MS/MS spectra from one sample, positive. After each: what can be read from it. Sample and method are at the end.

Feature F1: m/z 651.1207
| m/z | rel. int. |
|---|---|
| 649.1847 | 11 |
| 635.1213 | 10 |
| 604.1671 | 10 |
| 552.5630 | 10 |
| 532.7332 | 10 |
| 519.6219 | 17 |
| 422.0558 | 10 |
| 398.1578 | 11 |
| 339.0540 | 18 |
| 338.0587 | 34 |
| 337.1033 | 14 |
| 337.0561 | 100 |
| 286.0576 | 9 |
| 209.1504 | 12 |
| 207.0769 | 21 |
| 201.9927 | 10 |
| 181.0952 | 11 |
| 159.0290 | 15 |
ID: Tentative composition C26H28NaO18+. This scan alone may not settle the call. tR 1.6 min.
Peaks: 159.0290: C6H7O5+ | 207.0769: C13H12NaO+ | 337.1033: C18H18NaO5+

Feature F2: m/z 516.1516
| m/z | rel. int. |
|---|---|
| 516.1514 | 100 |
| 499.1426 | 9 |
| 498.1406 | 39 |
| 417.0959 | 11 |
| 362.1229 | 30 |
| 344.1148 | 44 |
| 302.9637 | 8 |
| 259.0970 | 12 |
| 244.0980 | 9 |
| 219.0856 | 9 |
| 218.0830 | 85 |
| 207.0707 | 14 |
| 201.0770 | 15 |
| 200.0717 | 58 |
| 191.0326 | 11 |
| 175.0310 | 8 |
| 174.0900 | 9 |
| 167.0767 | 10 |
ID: Precursor loses H2O to 498.1406. Candidate ion formulas, none certain: C17H30N3O13S+ 0.11. tR 2.5 min.

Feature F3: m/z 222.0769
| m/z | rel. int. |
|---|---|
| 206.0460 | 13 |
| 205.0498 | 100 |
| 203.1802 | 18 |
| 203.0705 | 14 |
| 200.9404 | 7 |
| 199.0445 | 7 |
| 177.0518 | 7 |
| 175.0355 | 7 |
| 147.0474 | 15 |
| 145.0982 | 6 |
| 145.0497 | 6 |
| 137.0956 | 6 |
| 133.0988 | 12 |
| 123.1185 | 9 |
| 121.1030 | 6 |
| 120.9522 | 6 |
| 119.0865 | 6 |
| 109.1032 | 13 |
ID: Tentative composition C11H12NO4+. tR 2.4 min.
Peaks: 119.0865: C9H11+ | 145.0497: C6H9O4+ | 205.0498: C11H9O4+ | 206.0460: C10H8NO4+

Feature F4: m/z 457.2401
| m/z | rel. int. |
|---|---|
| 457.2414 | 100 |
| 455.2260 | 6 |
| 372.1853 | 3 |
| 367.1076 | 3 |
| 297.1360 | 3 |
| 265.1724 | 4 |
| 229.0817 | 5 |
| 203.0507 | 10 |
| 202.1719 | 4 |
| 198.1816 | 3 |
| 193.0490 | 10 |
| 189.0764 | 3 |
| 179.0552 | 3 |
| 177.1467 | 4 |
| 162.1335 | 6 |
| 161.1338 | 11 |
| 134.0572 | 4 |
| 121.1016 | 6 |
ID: Low-mass fragments fit 161.1338 C12H17+, 121.1016 C9H13+. tR 1.9 min.

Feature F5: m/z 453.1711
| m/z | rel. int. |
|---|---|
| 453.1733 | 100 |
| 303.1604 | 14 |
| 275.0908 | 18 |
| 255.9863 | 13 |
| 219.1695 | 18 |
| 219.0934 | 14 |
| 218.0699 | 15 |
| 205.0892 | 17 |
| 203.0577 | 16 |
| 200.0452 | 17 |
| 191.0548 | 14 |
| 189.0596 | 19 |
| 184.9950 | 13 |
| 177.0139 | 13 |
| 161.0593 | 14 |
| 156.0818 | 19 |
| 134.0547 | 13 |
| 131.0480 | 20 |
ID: The ion is C20H30NaO10+. Another ion of the same compound would help confirm this. tR 2.2 min.

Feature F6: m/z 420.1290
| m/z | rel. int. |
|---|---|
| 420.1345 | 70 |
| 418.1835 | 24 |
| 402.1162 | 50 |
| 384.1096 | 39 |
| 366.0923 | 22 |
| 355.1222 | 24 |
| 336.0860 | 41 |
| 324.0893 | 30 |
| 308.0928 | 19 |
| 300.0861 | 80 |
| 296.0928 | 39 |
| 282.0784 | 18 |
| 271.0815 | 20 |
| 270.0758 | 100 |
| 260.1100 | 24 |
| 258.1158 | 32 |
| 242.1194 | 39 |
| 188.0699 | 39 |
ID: Tentative composition C20H22NO9+. tR 2.2 min.
Peaks: 188.0699: C11H10NO2+ | 242.1194: C15H16NO2+ | 258.1158: C15H16NO3+ | 260.1100: C18H14NO+ | 270.0758: C15H12NO4+ | 282.0784: C16H12NO4+ | 296.0928: C17H14NO4+ | 300.0861: C16H14NO5+ | 308.0928: C18H14NO4+ | 324.0893: C18H14NO5+ | 336.0860: C19H14NO5+ | 384.1096: C20H18NO7+ | 402.1162: C20H20NO8+ | 420.1345: C20H22NO9+ (precursor)

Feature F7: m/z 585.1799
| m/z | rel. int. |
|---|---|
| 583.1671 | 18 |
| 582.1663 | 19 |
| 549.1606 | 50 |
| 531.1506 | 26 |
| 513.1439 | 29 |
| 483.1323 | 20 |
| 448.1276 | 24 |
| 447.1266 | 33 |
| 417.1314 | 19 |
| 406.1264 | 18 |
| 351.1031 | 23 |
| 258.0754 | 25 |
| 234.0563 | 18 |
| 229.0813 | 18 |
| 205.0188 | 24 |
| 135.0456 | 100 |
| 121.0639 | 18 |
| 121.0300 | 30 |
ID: Precursor loses 2 H2O to 549.1606, 3 H2O to 531.1506. tR 2.2 min.

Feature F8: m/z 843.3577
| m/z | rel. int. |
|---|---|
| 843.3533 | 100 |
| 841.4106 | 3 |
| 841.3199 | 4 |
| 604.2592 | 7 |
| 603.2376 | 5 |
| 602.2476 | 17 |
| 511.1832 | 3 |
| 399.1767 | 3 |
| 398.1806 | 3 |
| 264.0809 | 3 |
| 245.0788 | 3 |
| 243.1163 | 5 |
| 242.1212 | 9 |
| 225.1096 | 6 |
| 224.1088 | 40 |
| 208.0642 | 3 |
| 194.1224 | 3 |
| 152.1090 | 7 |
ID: Tentative composition C42H55N2O16+. Another ion of the same compound would help confirm this. tR 2.7 min.
Peaks: 152.1090: C9H14NO+ | 224.1088: C15H14NO+ | 243.1163: C19H15+ | 245.0788: C9H13N2O6+ | 398.1806: C19H28NO8+ | 602.2476: C27H40NO14+ | 843.3533: C42H55N2O16+ (precursor)

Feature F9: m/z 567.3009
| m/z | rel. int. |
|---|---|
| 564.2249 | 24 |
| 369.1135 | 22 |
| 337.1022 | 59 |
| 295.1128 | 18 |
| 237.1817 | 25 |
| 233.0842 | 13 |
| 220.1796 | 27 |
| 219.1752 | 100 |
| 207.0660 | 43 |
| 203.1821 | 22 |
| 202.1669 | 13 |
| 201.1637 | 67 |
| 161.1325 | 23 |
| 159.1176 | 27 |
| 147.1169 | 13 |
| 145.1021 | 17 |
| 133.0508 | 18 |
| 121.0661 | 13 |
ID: Low-mass fragments fit 159.1176 C12H15+, 145.1021 C11H13+, 121.0661 C8H9O+. tR 1.9 min.

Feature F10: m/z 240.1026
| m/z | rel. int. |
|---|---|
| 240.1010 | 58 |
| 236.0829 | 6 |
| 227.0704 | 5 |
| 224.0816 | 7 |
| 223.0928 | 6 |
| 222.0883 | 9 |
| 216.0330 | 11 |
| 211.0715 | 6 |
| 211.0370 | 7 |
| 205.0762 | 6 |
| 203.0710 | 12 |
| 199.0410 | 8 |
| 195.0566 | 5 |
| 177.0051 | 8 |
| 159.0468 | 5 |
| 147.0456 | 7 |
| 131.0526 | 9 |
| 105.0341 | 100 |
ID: Candidate ion formulas, none certain: C15H14NO2+ 0.32. tR 2.5 min.

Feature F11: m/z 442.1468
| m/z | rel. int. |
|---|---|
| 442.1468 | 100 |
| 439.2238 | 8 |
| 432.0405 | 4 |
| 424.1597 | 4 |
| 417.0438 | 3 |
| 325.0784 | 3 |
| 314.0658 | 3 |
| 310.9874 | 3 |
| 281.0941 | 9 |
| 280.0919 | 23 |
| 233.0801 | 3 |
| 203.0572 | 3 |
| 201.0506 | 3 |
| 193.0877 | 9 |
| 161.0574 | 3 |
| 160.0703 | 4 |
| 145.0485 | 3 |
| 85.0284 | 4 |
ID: Ion C21H25NNaO8+, likely [M+Na]+ of C21H25NO8; structure open. Another ion of the same compound would help confirm this. tR 2.2 min.
Peaks: 85.0284: C4H5O2+ | 145.0485: C4H10NaO4+ | 161.0574: C8H10NaO2+ | 193.0877: C11H13O3+ | 203.0572: C8H11O6+ | 442.1468: C21H25NNaO8+ (precursor)

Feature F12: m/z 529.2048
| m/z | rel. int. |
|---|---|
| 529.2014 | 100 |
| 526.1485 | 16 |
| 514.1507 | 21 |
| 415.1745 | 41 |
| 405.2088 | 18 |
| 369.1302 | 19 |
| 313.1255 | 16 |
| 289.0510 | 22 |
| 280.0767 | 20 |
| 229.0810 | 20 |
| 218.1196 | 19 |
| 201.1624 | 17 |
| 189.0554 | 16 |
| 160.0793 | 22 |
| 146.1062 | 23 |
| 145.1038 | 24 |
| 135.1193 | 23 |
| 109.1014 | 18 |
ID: Tentative composition C26H34NaO10+. This scan alone may not settle the call. tR 2.3 min.

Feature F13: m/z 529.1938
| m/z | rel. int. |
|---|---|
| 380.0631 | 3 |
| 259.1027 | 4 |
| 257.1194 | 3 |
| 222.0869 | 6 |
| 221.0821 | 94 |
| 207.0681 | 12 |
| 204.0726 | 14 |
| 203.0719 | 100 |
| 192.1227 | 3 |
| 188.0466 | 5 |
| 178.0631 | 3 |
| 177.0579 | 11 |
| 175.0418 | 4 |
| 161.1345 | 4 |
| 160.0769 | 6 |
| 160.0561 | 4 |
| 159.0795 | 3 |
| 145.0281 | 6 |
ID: Tentative composition C24H33O13+. tR 2.4 min.
Peaks: 145.0281: C9H5O2+ | 203.0719: C12H11O3+ | 221.0821: C12H13O4+

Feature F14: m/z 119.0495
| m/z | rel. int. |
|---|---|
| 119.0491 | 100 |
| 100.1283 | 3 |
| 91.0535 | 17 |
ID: The ion is C8H7O+. This scan alone may not settle the call. tR 1.5 min.
Peaks: 91.0535: C7H7+ | 119.0491: C8H7O+ (precursor)

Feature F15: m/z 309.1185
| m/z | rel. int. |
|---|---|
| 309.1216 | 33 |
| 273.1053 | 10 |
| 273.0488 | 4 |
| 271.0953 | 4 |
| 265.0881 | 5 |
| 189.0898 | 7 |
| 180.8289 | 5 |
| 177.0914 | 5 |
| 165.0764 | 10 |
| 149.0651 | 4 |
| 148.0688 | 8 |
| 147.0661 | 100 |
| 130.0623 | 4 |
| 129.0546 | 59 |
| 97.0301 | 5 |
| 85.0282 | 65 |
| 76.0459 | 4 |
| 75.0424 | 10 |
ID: Ion C12H21O9+, likely [M+H]+ of C12H20O9; structure open. tR 2.8 min.
Structure candidates, most likely first: OCC1OC(OC2C3COC2C(O)CO3)C(O)C(O)C1O as [M+H]+ 9% | Robinose, CC1OC(OCC2OC(O)C(O)C(O)C2O)C(O)C(O)C1O as [M+H-H2O]+ 6% | CC1OC(OC2C(O)C(CO)OC2(O)CO)C(O)C(O)C1O as [M+H-H2O]+ 4% | not listed 81%
Peaks: 85.0282: C4H5O2+ | 97.0301: C5H5O2+ | 129.0546: C6H9O3+ | 147.0661: C6H11O4+ | 165.0764: C6H13O5+ | 177.0914: C11H13O2+ | 309.1216: C12H21O9+ (precursor)

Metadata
Source: Citrus sinensis
Acquired on: maXis 4G
Preparation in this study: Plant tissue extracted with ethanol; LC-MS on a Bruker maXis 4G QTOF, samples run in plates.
Run details: health: Survivor; material: Roots; strain: Parson Brown; genotype: rootstock: Sour Orange; hlb disease rating: 2.5
Project: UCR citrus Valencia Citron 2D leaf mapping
